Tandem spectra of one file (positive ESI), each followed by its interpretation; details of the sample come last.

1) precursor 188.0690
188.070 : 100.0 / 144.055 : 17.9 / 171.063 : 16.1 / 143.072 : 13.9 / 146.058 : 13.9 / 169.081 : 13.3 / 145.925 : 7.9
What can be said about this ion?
Ion formula C11H10NO2+; adduct and structure open. This scan alone may not settle the call. Retention time: 1.3 min.
Peaks:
  146.058 = C9H8NO+ (loss of C2H2O)
  188.070 = C11H10NO2+ (precursor)

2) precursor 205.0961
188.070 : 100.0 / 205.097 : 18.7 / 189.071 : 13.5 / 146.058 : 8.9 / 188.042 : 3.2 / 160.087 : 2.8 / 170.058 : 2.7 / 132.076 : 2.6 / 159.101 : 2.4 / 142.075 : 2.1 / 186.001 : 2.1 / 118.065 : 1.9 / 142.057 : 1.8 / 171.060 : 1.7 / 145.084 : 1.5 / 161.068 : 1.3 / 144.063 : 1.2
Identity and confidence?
Likely Tryptophan, NC(Cc1c[nH]c2ccccc12)C(=O)O (C11H12N2O2, [M+H]+). Class: Indoles and derivatives. Retention time: 1.3 min.
Chance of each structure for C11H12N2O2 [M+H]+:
  Tryptophan, NC(Cc1c[nH]c2ccccc12)C(=O)O: 81%
  other: 19%
Peaks:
  146.058 = C9H8NO+ (loss of C2H5NO)
  188.070 = C11H10NO2+ (loss of NH3)
  205.097 = C11H13N2O2+ (precursor)

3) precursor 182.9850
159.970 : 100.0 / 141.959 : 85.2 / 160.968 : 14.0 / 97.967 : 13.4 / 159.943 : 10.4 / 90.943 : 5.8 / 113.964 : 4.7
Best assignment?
Reads as inorganic or metal-containing ion. Retention time: 1.3 min.

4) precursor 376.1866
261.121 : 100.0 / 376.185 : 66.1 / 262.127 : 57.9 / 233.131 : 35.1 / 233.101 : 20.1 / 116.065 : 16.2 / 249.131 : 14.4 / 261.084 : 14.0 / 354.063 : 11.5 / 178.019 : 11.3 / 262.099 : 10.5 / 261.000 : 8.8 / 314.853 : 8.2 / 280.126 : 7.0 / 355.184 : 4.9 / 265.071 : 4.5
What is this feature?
Likely formula C19H25N3O5 ([M+H]+, ion C19H26N3O5+). Retention time: 1.9 min.
Chance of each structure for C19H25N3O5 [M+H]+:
  Pro-Tyr-Pro, O=C(NC(Cc1ccc(O)cc1)C(=O)N1CCCC1C(=O)O)C1CCCN1: 15%
  other: 85%
Peaks:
  233.131 = C18H17+ (loss of CH9N3O5)
  261.084 = C13H13N2O4+ (loss of C6H13NO)
  261.121 = C14H17N2O3+ (loss of C5H9NO2)
  262.099 = C16H12N3O+ (loss of C3H14O4)
  280.126 = C13H18N3O4+ (loss of C6H8O)
  376.185 = C19H26N3O5+ (precursor)

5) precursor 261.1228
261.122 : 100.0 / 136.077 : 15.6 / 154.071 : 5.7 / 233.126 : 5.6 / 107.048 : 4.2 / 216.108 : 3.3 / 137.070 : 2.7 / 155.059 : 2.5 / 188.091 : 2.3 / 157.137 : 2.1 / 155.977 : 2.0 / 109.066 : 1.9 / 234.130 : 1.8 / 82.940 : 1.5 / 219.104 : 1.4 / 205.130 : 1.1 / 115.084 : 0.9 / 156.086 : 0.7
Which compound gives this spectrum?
Tentatively cyclo(tyrosyl-prolyl), O=C1NC(Cc2ccc(O)cc2)C(=O)N2CCCC12 or a related isomer (C14H16N2O3, [M+H]+). Class: Carboxylic acids and derivatives. Retention time: 1.9 min.
Chance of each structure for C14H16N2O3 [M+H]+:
  cyclo(tyrosyl-prolyl), O=C1NC(Cc2ccc(O)cc2)C(=O)N2CCCC12: 29%
  other: 71%
Peaks:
  107.048 = C7H7O+ (loss of C7H10N2O2)
  109.066 = C7H9O+ (loss of C7H8N2O2)
  136.077 = C8H10NO+ (loss of C6H7NO2)
  137.070 = C7H9N2O+ (loss of C7H8O2)
  155.059 = C10H7N2+ (loss of C4H10O3)
  233.126 = C13H17N2O2+ (loss of CO)
  261.122 = C14H17N2O3+ (precursor)

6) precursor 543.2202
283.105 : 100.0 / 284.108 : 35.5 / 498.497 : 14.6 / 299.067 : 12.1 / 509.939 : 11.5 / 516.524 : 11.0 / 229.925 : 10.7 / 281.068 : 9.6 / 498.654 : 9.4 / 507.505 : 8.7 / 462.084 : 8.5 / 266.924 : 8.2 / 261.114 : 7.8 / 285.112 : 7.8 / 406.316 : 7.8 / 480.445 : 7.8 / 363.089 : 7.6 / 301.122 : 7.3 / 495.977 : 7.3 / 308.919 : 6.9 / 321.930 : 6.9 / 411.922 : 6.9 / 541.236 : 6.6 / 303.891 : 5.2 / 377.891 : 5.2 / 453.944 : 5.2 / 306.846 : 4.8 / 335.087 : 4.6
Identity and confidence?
Ion formula C28H32N4NaO6+; adduct and structure open. This scan alone may not settle the call. Retention time: 2.0 min.
Peaks:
  363.089 = C21H15O6+ (loss of C7H17N4Na)

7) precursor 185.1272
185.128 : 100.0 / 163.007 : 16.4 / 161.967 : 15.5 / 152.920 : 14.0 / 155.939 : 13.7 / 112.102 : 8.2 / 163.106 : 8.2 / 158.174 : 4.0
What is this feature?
Ion formula probably C9H17N2O2+. This scan alone may not settle the call. Retention time: 2.2 min.

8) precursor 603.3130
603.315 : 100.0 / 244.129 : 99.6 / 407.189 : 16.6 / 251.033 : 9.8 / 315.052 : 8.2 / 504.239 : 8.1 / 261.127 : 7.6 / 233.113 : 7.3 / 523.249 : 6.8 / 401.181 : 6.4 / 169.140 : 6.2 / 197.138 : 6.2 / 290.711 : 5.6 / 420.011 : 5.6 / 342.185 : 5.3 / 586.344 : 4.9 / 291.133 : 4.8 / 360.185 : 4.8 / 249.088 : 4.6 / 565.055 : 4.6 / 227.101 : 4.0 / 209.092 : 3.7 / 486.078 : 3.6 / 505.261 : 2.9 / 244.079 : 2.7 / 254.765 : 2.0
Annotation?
Tentatively CC(C)C(N)C(=O)N1CCCC1C(=O)NC(Cc1ccc(O)cc1)C(=O)N1CCCC1C(=O)NC(CCC(N)=O)C(=O)O or a related isomer (C29H42N6O8, [M+H]+). Class: Polypeptides. This scan alone may not settle the call. Retention time: 2.2 min.
Chance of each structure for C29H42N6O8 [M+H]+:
  CC(C)C(N)C(=O)N1CCCC1C(=O)NC(Cc1ccc(O)cc1)C(=O)N1CCCC1C(=O)NC(CCC(N)=O)C(=O)O: 61%
  other: 39%
Peaks:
  197.138 = C9H17N4O+
  244.129 = C10H18N3O4+
  342.185 = C12H28N3O8+
  360.185 = C14H26N5O6+
  401.181 = C20H25N4O5+
  504.239 = C24H34N5O7+ (loss of C5H9NO)
  603.315 = C29H43N6O8+ (precursor)

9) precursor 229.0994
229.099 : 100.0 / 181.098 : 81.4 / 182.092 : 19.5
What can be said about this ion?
Likely formula C10H16N2O2S ([M+H]+, ion C10H17N2O2S+). This scan alone may not settle the call. Retention time: 2.3 min.
Chance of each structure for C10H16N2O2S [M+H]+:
  cyclo(methionylpropyl), CSCCC1NC(=O)C2CCCN2C1=O: 26%
  other: 74%
Peaks:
  181.098 = C9H13N2O2+ (loss of CH4S)
  229.099 = C10H17N2O2S+ (precursor)

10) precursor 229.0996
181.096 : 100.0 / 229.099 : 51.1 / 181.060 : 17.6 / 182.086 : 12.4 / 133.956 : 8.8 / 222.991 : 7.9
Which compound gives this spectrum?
Likely formula C10H16N2O2S ([M+H]+, ion C10H17N2O2S+). This scan alone may not settle the call. Retention time: 2.3 min.
Chance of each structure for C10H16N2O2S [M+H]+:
  cyclo(methionylpropyl), CSCCC1NC(=O)C2CCCN2C1=O: 31%
  CSCCc1ncc(C(C)C)n(O)c1=O: 3%
  other: 66%
Peaks:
  181.096 = C9H13N2O2+ (loss of CH4S)
  229.099 = C10H17N2O2S+ (precursor)

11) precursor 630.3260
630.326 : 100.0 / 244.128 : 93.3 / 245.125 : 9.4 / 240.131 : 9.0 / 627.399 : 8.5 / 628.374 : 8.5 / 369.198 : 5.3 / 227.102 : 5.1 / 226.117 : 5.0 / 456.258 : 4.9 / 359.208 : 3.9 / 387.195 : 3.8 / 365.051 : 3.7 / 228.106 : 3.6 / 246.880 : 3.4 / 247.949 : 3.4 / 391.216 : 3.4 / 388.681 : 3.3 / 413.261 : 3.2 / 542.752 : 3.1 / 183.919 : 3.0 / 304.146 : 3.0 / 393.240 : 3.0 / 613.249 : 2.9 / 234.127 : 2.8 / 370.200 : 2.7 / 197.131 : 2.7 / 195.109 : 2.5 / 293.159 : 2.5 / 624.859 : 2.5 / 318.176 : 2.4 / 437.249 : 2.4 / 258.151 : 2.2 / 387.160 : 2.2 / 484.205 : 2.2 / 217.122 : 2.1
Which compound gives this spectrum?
Likely formula C30H43N7O8 ([M+H]+, ion C30H44N7O8+). This scan alone may not settle the call. Retention time: 2.4 min.
Chance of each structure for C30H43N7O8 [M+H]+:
  NCCCCC(NC(=O)C1CCC(=O)N1)C(=O)NC(Cc1ccccc1)C(=O)N1CCCC1C(=O)NC(CCC(N)=O)C(=O)O (in silico): 17%
  other: 83%
Peaks:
  226.117 = C10H16N3O3+
  630.326 = C30H44N7O8+ (precursor)

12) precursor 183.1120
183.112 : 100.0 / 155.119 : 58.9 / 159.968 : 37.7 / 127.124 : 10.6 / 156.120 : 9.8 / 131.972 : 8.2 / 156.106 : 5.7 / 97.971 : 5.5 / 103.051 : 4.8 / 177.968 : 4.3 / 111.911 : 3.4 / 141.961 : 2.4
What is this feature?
Ion formula probably C9H15N2O2+. Retention time: 2.4 min.
Chance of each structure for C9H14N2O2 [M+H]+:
  Cyclo(dehydroala-Leu), C=C1NC(=O)C(CC(C)C)NC1=O: 16%
  other: 84%
Peaks:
  103.051 = C3H7N2O2+ (loss of C6H8)
  127.124 = C7H15N2+ (loss of C2O2)
  155.119 = C8H15N2O+ (loss of CO)
  183.112 = C9H15N2O2+ (precursor)

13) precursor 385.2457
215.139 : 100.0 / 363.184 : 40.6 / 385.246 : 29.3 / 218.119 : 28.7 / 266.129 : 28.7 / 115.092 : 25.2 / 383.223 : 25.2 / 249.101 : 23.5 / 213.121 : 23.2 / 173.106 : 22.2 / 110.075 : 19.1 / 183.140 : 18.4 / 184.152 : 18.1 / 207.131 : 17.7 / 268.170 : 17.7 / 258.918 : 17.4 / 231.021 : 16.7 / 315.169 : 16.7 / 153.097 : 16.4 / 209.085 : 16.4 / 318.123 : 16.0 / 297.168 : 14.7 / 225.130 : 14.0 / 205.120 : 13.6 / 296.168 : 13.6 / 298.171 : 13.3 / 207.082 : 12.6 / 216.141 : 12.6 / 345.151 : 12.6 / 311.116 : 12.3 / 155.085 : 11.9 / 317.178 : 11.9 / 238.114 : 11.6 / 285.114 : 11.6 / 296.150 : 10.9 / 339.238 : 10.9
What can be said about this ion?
Ion formula C18H33N4O5+; adduct and structure open. This scan alone may not settle the call. Retention time: 2.4 min.

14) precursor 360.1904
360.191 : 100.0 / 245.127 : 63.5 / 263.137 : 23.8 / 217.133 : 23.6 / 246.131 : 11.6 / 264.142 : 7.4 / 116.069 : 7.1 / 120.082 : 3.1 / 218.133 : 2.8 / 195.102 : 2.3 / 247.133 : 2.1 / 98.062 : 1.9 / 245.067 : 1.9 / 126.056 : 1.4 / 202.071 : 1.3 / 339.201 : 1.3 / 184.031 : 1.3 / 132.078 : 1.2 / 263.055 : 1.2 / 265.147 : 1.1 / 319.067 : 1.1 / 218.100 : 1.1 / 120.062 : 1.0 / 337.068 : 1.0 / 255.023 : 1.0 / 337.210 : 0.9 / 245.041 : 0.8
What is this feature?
[M+H]+ of C19H25N3O4; probably Pro-Phe-Pro, O=C(NC(Cc1ccccc1)C(=O)N1CCCC1C(=O)O)C1CCCN1 or a near isomer. Class: Polypeptides. Retention time: 2.5 min.
Chance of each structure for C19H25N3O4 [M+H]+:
  Pro-Phe-Pro, O=C(NC(Cc1ccccc1)C(=O)N1CCCC1C(=O)O)C1CCCN1: 70%
  Phe-Pro-Pro, NC(Cc1ccccc1)C(=O)N1CCCC1C(=O)N1CCCC1C(=O)O: 8%
  other: 22%
Peaks:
  116.069 = C5H10NO2+
  120.082 = C8H10N+
  217.133 = C13H17N2O+ (loss of C6H9NO3)
  245.127 = C14H17N2O2+ (loss of C5H9NO2)
  263.137 = C14H19N2O3+ (loss of C5H7NO)
  360.191 = C19H26N3O4+ (precursor)

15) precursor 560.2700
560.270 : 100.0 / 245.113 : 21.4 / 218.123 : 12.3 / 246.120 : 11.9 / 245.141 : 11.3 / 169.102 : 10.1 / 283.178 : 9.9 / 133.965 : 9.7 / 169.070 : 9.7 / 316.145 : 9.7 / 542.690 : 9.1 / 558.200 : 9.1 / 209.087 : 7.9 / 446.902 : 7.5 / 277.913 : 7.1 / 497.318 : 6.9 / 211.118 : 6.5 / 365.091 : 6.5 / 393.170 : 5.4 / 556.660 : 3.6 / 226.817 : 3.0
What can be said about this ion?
[M+H]+ of C27H37N5O8; probably CC(N)C(=O)N1CCCC1C(=O)NC(Cc1ccccc1)C(=O)N1CCCC1C(=O)NC(CCC(=O)O)C(=O)O or a near isomer. This scan alone may not settle the call. Retention time: 2.6 min.
Chance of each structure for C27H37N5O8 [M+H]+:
  CC(N)C(=O)N1CCCC1C(=O)NC(Cc1ccccc1)C(=O)N1CCCC1C(=O)NC(CCC(=O)O)C(=O)O: 73%
  other: 27%
Peaks:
  169.102 = C13H13+
  209.087 = C5H13N4O5+
  218.123 = C7H16N5O3+
  245.113 = C10H17N2O5+
  245.141 = C13H17N4O+
  316.145 = C8H22N5O8+
  393.170 = C24H25O5+ (loss of C3H13N5O3)
  560.270 = C27H38N5O8+ (precursor)

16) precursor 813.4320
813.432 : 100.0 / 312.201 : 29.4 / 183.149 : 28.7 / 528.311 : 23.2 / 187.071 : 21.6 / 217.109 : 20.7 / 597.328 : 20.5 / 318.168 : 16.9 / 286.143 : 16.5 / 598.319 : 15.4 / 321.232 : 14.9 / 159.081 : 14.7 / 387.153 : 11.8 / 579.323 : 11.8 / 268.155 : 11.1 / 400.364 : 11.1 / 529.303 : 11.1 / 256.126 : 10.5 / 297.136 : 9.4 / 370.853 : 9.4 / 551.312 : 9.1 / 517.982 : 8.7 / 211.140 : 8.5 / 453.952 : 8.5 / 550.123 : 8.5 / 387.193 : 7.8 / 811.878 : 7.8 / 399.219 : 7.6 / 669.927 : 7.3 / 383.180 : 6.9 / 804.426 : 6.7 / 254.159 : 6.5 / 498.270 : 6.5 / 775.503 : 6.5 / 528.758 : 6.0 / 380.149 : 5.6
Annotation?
Likely formula C36H60N8O13 ([M+H]+, ion C36H61N8O13+). This scan alone may not settle the call. Retention time: 2.6 min.
Peaks:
  159.081 = C11H11O+
  183.149 = C10H19N2O+
  813.432 = C36H61N8O13+ (precursor)

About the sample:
Source: Staphylococcus aureus
MS platform: maXis
Material: bacterial isolate extract
Extract: ethyl acetate/methanol 50/50, SPE Oasis HLB
Clinical group: atopic dermatitis
Project: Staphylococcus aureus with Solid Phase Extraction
